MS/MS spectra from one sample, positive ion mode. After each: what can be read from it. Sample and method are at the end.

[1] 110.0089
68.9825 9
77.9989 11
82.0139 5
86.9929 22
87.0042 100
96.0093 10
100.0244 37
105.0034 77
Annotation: Likely magnesium adduct ion: MgC3H4NO2+. tR 17 s.

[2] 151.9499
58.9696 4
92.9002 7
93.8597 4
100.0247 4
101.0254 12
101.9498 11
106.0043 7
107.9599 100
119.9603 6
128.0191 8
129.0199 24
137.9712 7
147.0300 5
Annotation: Likely inorganic or metal-containing ion. This scan alone may not settle the call. tR 18 s.

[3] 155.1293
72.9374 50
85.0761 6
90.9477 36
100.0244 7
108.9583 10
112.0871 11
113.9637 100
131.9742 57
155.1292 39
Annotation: Best ion formula, uncertain: C7H15N4+. Another ion of the same compound would help confirm this. Some main peaks are unassigned, so the spectrum may be mixed. tR 19 s.

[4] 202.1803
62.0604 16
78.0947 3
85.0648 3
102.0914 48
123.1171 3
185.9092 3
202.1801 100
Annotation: Likely 4-Hydroxy-1-(2-hydroxyethyl)-2,2,6,6-tetramethylpiperidine, CC1(C)CC(O)CC(C)(C)N1CCO (C11H23NO2, [M+H]+). tR 19 s.
Peaks: m/z 202.1801 C11H24NO2+ (precursor); m/z 123.1171 C9H15+ loss of C2H9NO2; m/z 102.0914 C5H12NO+; m/z 85.0648 C5H9O+; m/z 62.0604 C2H8NO+
Structure candidates for C11H23NO2 [M+H]+, most likely first: 4-Hydroxy-1-(2-hydroxyethyl)-2,2,6,6-tetramethylpiperidine, CC1(C)CC(O)CC(C)(C)N1CCO (78%); 1-(2-hydroxyethyl)-2,2,5,6-tetramethylpiperidin-4-ol, CC1C(O)CC(C)(C)N(CCO)C1C (4%); 1-(2-hydroxyethyl)-2,2,5,5-tetramethylpiperidin-4-ol, CC1(C)CN(CCO)C(C)(C)CC1O (4%); something else (14%)

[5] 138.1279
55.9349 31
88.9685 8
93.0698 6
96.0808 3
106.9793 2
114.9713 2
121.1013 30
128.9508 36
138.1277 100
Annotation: Composition C9H16N+; not identified further. tR 28 s.

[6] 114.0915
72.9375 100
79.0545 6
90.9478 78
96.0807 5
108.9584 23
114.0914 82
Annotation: Best ion formula, uncertain: C6H12NO+. Some main peaks are unassigned, so the spectrum may be mixed. tR 54 s.

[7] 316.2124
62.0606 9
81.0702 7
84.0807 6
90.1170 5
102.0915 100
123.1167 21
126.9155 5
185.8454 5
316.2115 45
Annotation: Ion C16H30NO5+, likely [M+H]+ of C16H29NO5; structure open. Class: Fatty Acyls. tR 122 s.
Peaks: m/z 316.2115 C16H30NO5+ (precursor); m/z 123.1167 C9H15+; m/z 102.0915 C5H12NO+; m/z 84.0807 C5H10N+; m/z 81.0702 C6H9+; m/z 62.0606 C2H8NO+
Structure candidates for C16H29NO5 [M+H]+, most likely first: COC(=O)CCC(=O)OCCN1C(C)(C)CC(O)CC1(C)C (11%); CC1(C)CC(OC(=O)CCCC(=O)O)CC(C)(C)N1CCO (in silico) (3%); COC(=O)CCC(=O)OC1CC(C)(C)N(CCO)C(C)(C)C1 (in silico) (3%); something else (83%)

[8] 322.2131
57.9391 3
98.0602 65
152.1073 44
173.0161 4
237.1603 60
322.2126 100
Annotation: Ion C17H28N3O3+, likely [M+H]+ of C17H27N3O3; structure open. tR 150 s.
Peaks: m/z 322.2126 C17H28N3O3+ (precursor); m/z 237.1603 C13H21N2O2+ loss of C4H7NO; m/z 152.1073 C9H14NO+; m/z 98.0602 C5H8NO+

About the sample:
Source given for the study: environmental samples
Acquired on: Q Exactive
Study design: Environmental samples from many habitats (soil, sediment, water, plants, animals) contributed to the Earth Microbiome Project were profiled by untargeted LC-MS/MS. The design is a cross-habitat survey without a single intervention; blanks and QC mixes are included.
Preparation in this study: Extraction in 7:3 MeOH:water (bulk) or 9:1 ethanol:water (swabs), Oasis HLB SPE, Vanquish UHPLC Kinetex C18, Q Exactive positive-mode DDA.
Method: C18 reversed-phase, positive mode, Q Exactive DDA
Material: soil
Data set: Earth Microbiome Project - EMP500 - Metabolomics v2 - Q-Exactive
